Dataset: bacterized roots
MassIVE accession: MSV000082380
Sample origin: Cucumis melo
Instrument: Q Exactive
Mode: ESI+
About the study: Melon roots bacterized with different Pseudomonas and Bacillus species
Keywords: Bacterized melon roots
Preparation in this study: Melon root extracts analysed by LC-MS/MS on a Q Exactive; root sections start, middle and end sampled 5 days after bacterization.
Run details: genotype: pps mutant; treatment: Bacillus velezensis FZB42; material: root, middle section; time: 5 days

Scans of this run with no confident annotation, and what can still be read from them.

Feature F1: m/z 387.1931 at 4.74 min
(83.049,130) [C5H7O+], (101.060,48) [C5H9O2+], (175.015,614)
(227.046,47), (231.078,92), (275.067,162)
(331.130,1000) [C17H19N2O5+], (387.193,101) [precursor]
Ion formula probably C21H27N2O5+.

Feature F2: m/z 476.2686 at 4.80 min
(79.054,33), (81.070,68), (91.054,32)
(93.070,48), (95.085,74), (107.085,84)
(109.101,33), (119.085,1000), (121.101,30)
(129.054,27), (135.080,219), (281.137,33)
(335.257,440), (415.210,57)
Small ions: 119.085 C9H11+, 107.085 C8H11+, 95.085 C7H11+, 81.070 C6H9+. Candidate ion formulas, none certain: C23H42NO7S+ 0.27.

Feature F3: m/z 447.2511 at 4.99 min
(79.054,122) [C6H7+], (81.070,344) [C6H9+], (93.070,195) [C7H9+]
(95.085,325) [C7H11+], (107.085,162) [C8H11+], (109.101,184) [C8H13+]
(113.000,410) [CH6O4P+], (119.086,225) [C9H11+], (121.101,159) [C9H13+]
(133.065,133) [C9H9O+], (135.117,120) [C10H15+], (169.025,222) [C4H10O5P+]
(261.220,144) [C18H29O+], (335.257,1000) [C21H35O3+]
Ion formula probably C22H40O7P+.
Candidates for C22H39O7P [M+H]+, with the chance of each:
- 0.17 CCC=CCC=CCC=CCCCCCCCC(=O)OCC(O)COP(=O)(O)OC (in silico)
- 0.83 none of these

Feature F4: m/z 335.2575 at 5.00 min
(79.054,221) [C6H7+], (81.070,647) [C6H9+], (91.054,126) [C7H7+]
(93.070,323) [C7H9+], (95.085,556) [C7H11+], (105.070,126) [C8H9+]
(107.085,214) [C8H11+], (109.101,264) [C8H13+], (119.086,133) [C9H11+]
(121.101,234) [C9H13+], (123.117,104) [C9H15+], (135.116,188) [C10H15+]
(261.220,115) [C18H29O+], (335.257,1000) [precursor]
Tentatively the lipid MG 18:3 (C21H36O4, [M+H-H2O]+).

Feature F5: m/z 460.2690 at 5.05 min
(83.049,15), (85.028,15), (107.086,72) [C8H11+]
(111.044,12), (119.085,1000) [C9H11+], (133.065,120) [C9H9O+]
(135.080,275) [C9H11O+], (147.065,28), (258.171,13)
(270.736,12), (281.137,19)
Ion C26H38NO6+, likely [M+NH4]+ of C26H34O6; structure open. A better scan would help confirm this.

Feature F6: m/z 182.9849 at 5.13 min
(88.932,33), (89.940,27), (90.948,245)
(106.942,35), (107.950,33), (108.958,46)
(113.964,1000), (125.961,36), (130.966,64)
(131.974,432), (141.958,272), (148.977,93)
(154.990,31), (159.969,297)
Reads as iron adduct ion (FeC5H7N2O2+).

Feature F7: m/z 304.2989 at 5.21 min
(91.054,484) [C7H7+], (212.237,273) [C14H30N+], (304.299,1000) [precursor]
Benzododecinium, CCCCCCCCCCCC[N+](C)(C)Cc1ccccc1 or a close isomer (C21H38N, [M]+).
Candidates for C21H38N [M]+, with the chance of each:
- 0.97 Benzododecinium, CCCCCCCCCCCC[N+](C)(C)Cc1ccccc1
- 0.03 none of these

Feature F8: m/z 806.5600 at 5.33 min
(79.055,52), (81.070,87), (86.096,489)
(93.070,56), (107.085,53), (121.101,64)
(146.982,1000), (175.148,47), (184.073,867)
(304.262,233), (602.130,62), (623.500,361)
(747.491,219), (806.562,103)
Ion formula probably C46H79NO8P+. The selected precursor is its M+2 isotope peak.

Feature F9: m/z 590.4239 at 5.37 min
(85.101,234) [C6H13+], (87.044,188) [C4H7O2+], (89.060,1000)
(121.065,302) [C8H9O+], (133.086,579), (147.080,83) [C10H11O+]
(163.111,57) [C11H15O+], (165.090,181) [C10H13O2+], (177.112,82)
(186.945,53), (247.206,206) [C17H27O+], (291.231,354) [C19H31O2+]
(489.297,100), (573.398,97) [C31H57O9+]
Tentatively CCCCCCCCCc1ccc(OCCOCCOCCOCCOCCOCCOCCOCCO)cc1 or a related isomer (C31H56O9, [M+NH4]+).
Candidates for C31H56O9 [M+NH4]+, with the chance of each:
- 0.30 CCCCCCCCCc1ccc(OCCOCCOCCOCCOCCOCCOCCOCCO)cc1
- 0.20 CCCCCCC(C)(C)c1ccc(OCCOCCOCCOCCOCCOCCOCCOCCO)cc1
- 0.50 none of these

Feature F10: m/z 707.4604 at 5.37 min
(79.054,152) [C6H7+], (81.070,217) [C6H9+], (93.070,138) [C7H9+]
(95.085,178) [C7H11+], (107.086,111) [C8H11+], (113.000,56)
(119.086,62) [C9H11+], (121.101,122) [C9H13+], (134.982,806) [CH5NaO4P+]
(184.074,58), (573.489,187) [C37H65O4+], (578.523,207)
(595.469,1000), (707.463,212) [precursor]
Ion C38H69NaO8P+, likely [M+Na]+ of C38H69O8P; structure open. Class: Glycerophospholipids.
Candidates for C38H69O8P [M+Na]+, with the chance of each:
- 0.30 CCC=CCC=CCC=CCCCCCCCC(=O)OC(COC(=O)CCCCCCCCCCCCCCC)COP(=O)(O)OC
- 0.04 CCC=CCC=CCC=CCCCCCCCC(=O)OCC(COP(=O)(O)OC)OC(=O)CCCCCCCCCCCCCCC (in silico)
- 0.03 CCCCC=CCC=CCCCCCCCC(=O)OC(COC(=O)CCCCCCCC=CCCCCCCC)COP(=O)(O)OC
- 0.63 none of these

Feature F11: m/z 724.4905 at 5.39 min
(79.054,226) [C6H7+], (81.070,225) [C6H9+], (91.054,90) [C7H7+]
(93.070,260) [C7H9+], (94.073,80), (95.085,202) [C7H11+]
(107.085,161) [C8H11+], (109.101,89) [C8H13+], (119.085,87) [C9H11+]
(121.101,192) [C9H13+], (122.104,67), (133.101,72) [C10H13+]
(135.117,120) [C10H15+], (596.475,1000) [C33H68NNaO4P+]
Ion formula probably C38H72NNaO8P+. This ion alone may not settle the call.

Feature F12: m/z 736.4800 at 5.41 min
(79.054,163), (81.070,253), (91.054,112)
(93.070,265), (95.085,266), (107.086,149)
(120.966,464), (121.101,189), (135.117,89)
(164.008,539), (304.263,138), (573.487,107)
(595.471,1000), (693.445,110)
Small ions: 135.117 C10H15+, 121.101 C9H13+, 107.086 C8H11+, 95.085 C7H11+, 93.070 C7H9+, 91.054 C7H7+, 81.070 C6H9+, 79.054 C6H7+.

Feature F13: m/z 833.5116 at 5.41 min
(79.054,110) [C6H7+], (81.070,245) [C6H9+], (83.086,62) [C6H11+]
(85.101,75) [C6H13+], (93.070,180) [C7H9+], (95.085,300) [C7H11+]
(107.085,86) [C8H11+], (109.101,139) [C8H13+], (119.085,70) [C9H11+]
(121.101,117) [C9H13+], (123.116,68) [C9H15+], (135.116,63) [C10H15+]
(313.274,77) [C19H37O3+], (573.487,1000) [C37H65O4+]
Tentatively the lipid PI 34:3 (C43H77O13P, [M+H]+).

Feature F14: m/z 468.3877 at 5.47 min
(85.101,143) [C6H13+], (89.060,1000), (97.101,24)
(107.070,17), (117.091,28), (133.086,575)
(177.112,167), (195.121,21), (257.247,97) [C16H33O2+]
(283.174,133) [C12H27O7+], (311.292,30), (364.706,17)
(368.353,94) [C23H46NO2+], (451.361,201) [C24H51O7+]
Tentatively Hexaethylene glycol monododecyl ether, CCCCCCCCCCCCOCCOCCOCCOCCOCCOCCO or a related isomer (C24H50O7, [M+NH4]+).
Candidates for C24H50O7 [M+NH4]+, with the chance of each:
- 0.67 Hexaethylene glycol monododecyl ether, CCCCCCCCCCCCOCCOCCOCCOCCOCCOCCO
- 0.33 none of these

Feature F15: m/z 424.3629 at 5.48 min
(85.101,131) [C6H13+], (88.048,23), (88.868,24)
(89.060,1000), (133.086,593), (134.939,22)
(151.097,22), (177.112,121), (195.122,34)
(239.148,171) [C10H23O6+], (257.247,38), (311.987,28)
(395.186,27), (407.335,224) [C22H47O6+]
Likely Laureth-5, CCCCCCCCCCCCOCCOCCOCCOCCOCCO or a close isomer (C22H46O6, [M+NH4]+).
Candidates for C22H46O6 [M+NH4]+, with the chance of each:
- 0.81 Laureth-5, CCCCCCCCCCCCOCCOCCOCCOCCOCCO
- 0.19 none of these

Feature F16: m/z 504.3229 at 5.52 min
(263.046,219) [C13H12O4P+], (319.109,427) [C17H20O4P+], (375.171,1000) [C21H28O4P+]
(431.234,442) [C25H36O4P+], (487.296,241) [C29H44O4P+]
Tentatively CC(C)(C)c1cc2c(c(C(C)(C)C)c1)OP(=O)(O)Oc1c(cc(C(C)(C)C)cc1C(C)(C)C)C2 (C29H43O4P, [M+NH4]+).
Candidates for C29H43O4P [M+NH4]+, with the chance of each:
- 0.63 CC(C)(C)c1cc2c(c(C(C)(C)C)c1)OP(=O)(O)Oc1c(cc(C(C)(C)C)cc1C(C)(C)C)C2
- 0.37 none of these

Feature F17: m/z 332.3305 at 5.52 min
(91.054,440) [C7H7+], (136.112,10), (240.268,267) [C16H34N+]
(332.330,1000) [precursor]
Likely Benzyl-dimethyl-tetradecylammonium, CCCCCCCCCCCCCC[N+](C)(C)Cc1ccccc1 or a close isomer (C23H42N, [M]+).
Candidates, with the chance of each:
- 0.71 Benzyl-dimethyl-tetradecylammonium, CCCCCCCCCCCCCC[N+](C)(C)Cc1ccccc1 as [M]+
- 0.04 Piptamine(antibiotic), CCCCCCCCCCCCCCCN(C)Cc1ccccc1 as [M+H]+
- 0.03 N-benzyl-14-methylpentadecan-1-amine, CC(C)CCCCCCCCCCCCCNCc1ccccc1 as [M+H]+
- 0.22 none of these

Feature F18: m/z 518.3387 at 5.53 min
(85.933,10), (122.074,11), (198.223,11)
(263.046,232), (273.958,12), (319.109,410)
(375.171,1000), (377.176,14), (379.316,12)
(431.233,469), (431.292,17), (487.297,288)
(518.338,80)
Mass differences fit CH5N to 487.297. Candidate ion formulas, none certain: C30H49NO4P+ 0.55. If right, neutral C30H48NO4P, [M+H]+. If C30H49NO4P+: fragments: 487.297 C29H44O4P+, 431.233 C25H36O4P+, 375.171 C21H28O4P+, 319.109 C17H20O4P+, 263.046 C13H12O4P+.

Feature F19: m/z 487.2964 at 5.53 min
(263.046,380) [C13H12O4P+], (319.109,489) [C17H20O4P+], (375.171,1000) [C21H28O4P+]
(431.234,165) [C25H36O4P+], (487.295,11) [precursor]
Tentatively CC(C)(C)c1cc2c(c(C(C)(C)C)c1)OP(=O)(O)Oc1c(cc(C(C)(C)C)cc1C(C)(C)C)C2 (C29H43O4P, [M+H]+).
Candidates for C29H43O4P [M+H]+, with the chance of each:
- 0.54 CC(C)(C)c1cc2c(c(C(C)(C)C)c1)OP(=O)(O)Oc1c(cc(C(C)(C)C)cc1C(C)(C)C)C2
- 0.04 CC(C)(C)c1ccc2c(C(C)(C)C)c1Cc1c(C(C)(C)C)ccc(c1C(C)(C)C)OP(=O)(O)O2
- 0.04 COP1(=O)Oc2c(cc(C(C)(C)C)cc2C(C)(C)C)-c2cc(C(C)(C)C)cc(C(C)(C)C)c2O1
- 0.04 CC(C)(C)c1cc2c(c(C(C)(C)C)c1)Cc1c(cc(C(C)(C)C)cc1C(C)(C)C)OP(=O)(O)O2
- 0.34 none of these

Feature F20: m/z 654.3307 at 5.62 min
(83.049,78) [C5H7O+], (86.033,14), (147.116,120) [C11H15+]
(180.110,13), (239.047,59) [C11H12O4P+], (295.107,15)
(337.023,311) [C11H15O8P2+], (393.086,209) [C15H23O8P2+], (418.712,14)
(469.117,119) [C21H27O8P2+], (525.105,22), (525.180,465) [C25H35O8P2+]
(581.242,1000) [C29H43O8P2+], (637.304,699) [C33H51O8P2+]
Tentatively CC(C)(C)c1ccc(OP2(=O)OCC3(CO2)COP(=O)(Oc2ccc(C(C)(C)C)cc2C(C)(C)C)OC3)c(C(C)(C)C)c1 (C33H50O8P2, [M+NH4]+).
Candidates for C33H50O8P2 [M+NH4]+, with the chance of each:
- 0.66 CC(C)(C)c1ccc(OP2(=O)OCC3(CO2)COP(=O)(Oc2ccc(C(C)(C)C)cc2C(C)(C)C)OC3)c(C(C)(C)C)c1
- 0.34 none of these

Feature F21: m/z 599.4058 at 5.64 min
(89.059,225), (95.085,271) [C7H11+], (97.065,300) [C6H9O+]
(103.039,323) [C4H7O3+], (107.085,337) [C8H11+], (119.085,310) [C9H11+]
(121.101,247) [C9H13+], (145.101,254) [C11H13+], (157.101,276) [C12H13+]
(159.117,266) [C12H15+], (165.091,760) [C10H13O2+], (181.121,215) [C11H17O2+]
(203.142,231) [C14H19O+], (221.153,1000) [C14H21O2+]
Ion formula probably C40H55O4+.

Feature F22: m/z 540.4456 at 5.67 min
(85.101,49) [C6H13+], (86.931,31), (89.060,1000)
(97.101,35), (133.086,675), (159.080,52) [C11H11O+]
(177.112,175), (249.845,33), (252.139,33)
(283.261,144) [C18H35O2+], (327.201,256) [C14H31O8+], (340.321,307)
Tentatively CCCCCCCCCCCCCCOCCOCCOCCOCCOCCOCCOCCO or a related isomer (C28H58O8, [M+NH4]+).
Candidates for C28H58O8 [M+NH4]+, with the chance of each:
- 0.58 CCCCCCCCCCCCCCOCCOCCOCCOCCOCCOCCOCCO
- 0.42 none of these

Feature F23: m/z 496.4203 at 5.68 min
(78.911,15), (83.086,29), (85.101,141) [C6H13+]
(89.060,1000), (97.101,28), (133.086,512)
(177.112,172), (195.122,32), (237.087,17)
(283.174,228) [C12H27O7+], (285.280,28), (479.393,117) [C26H55O7+]
Tentatively 3,6,9,12,15,18-Hexaoxadotriacontan-1-ol, CCCCCCCCCCCCCCOCCOCCOCCOCCOCCOCCO or a related isomer (C26H54O7, [M+NH4]+).
Candidates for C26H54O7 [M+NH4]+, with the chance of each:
- 0.59 3,6,9,12,15,18-Hexaoxadotriacontan-1-ol, CCCCCCCCCCCCCCOCCOCCOCCOCCOCCOCCO
- 0.41 none of these

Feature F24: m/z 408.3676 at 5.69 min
(83.086,18), (85.101,143) [C6H13+], (89.060,1000)
(95.041,11), (97.101,25), (107.070,57) [C4H11O3+]
(133.086,417), (151.096,63) [C6H15O4+], (177.112,85)
(191.862,11), (195.122,354) [C8H19O5+], (285.278,15)
(349.401,11), (391.341,232) [C22H47O5+]
Tentatively 2-[2-[2-(2-tetradecoxyethoxy)ethoxy]ethoxy]ethanol, CCCCCCCCCCCCCCOCCOCCOCCOCCO or a related isomer (C22H46O5, [M+NH4]+). Class: Organooxygen compounds.
Candidates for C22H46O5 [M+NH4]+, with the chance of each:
- 0.69 2-[2-[2-(2-tetradecoxyethoxy)ethoxy]ethoxy]ethanol, CCCCCCCCCCCCCCOCCOCCOCCOCCO
- 0.31 none of these

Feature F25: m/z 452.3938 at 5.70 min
(83.086,17), (85.101,178) [C6H13+], (89.060,1000)
(97.101,20), (107.070,13), (111.117,18)
(133.086,601), (151.096,55) [C6H15O4+], (177.113,101)
(195.122,18), (205.006,16), (239.149,209) [C10H23O6+]
(285.278,24), (435.368,203) [C24H51O6+]
Likely CCCCCCCCCCCCCCOCCOCCOCCOCCOCCO or a close isomer (C24H50O6, [M+NH4]+).
Candidates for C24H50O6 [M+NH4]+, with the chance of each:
- 0.73 CCCCCCCCCCCCCCOCCOCCOCCOCCOCCO
- 0.27 none of these

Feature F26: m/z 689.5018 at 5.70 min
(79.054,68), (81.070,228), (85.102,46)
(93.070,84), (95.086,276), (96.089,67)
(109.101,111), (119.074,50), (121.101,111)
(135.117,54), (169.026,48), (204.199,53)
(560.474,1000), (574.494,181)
Small ions: 135.117 C10H15+, 121.101 C9H13+, 109.101 C8H13+, 95.086 C7H11+, 93.070 C7H9+, 81.070 C6H9+, 79.054 C6H7+.

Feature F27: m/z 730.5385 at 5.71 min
(79.054,113) [C6H7+], (81.070,208) [C6H9+], (83.085,69) [C6H11+]
(85.101,73) [C6H13+], (93.070,154) [C7H9+], (95.085,233) [C7H11+]
(107.085,89) [C8H11+], (109.101,145) [C8H13+], (121.101,108) [C9H13+]
(135.116,73) [C10H15+], (169.026,180) [C4H10O5P+], (313.273,72) [C19H37O3+]
(573.487,1000) [C37H65O4+], (601.519,333) [C39H69O4+]
Ion C40H77NO8P+, likely [M+NH4]+ of C40H73O8P; structure open. Class: Glycerophospholipids.
Candidates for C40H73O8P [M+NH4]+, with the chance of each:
- 0.10 CCC=CCC=CCC=CCCCCCCCCCC(=O)OC(COC(=O)CCCCCCCCCCCCCCC)COP(=O)(O)OC
- 0.05 CCC=CCC=CCC=CCCCCCCCC(=O)OC(COC(=O)CCCCCCCCCCCCCCC)COP(=O)(O)OCCC (in silico)
- 0.04 CCC=CCC=CCC=CCCCCCCCC(=O)OC(COC(=O)CCCCCCCCCCCCCCCCC)COP(=O)(O)OC
- 0.81 none of these

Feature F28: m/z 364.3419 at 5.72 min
(85.101,227) [C6H13+], (89.060,1000), (107.070,48) [C4H11O3+]
(133.086,295), (151.096,773) [C6H15O4+], (262.721,40)
(347.314,169) [C20H43O4+]
Tentatively 2-[2-(2-tetradecoxyethoxy)ethoxy]ethanol, CCCCCCCCCCCCCCOCCOCCOCCO or a related isomer (C20H42O4, [M+NH4]+).
Candidates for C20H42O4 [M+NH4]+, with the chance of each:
- 0.61 2-[2-(2-tetradecoxyethoxy)ethoxy]ethanol, CCCCCCCCCCCCCCOCCOCCOCCO
- 0.39 none of these

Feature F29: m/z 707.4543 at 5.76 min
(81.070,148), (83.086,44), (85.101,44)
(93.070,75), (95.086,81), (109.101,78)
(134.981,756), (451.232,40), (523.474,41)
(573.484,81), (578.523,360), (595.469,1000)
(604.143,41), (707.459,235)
Small ions: 109.101 C8H13+, 95.086 C7H11+, 93.070 C7H9+, 81.070 C6H9+.
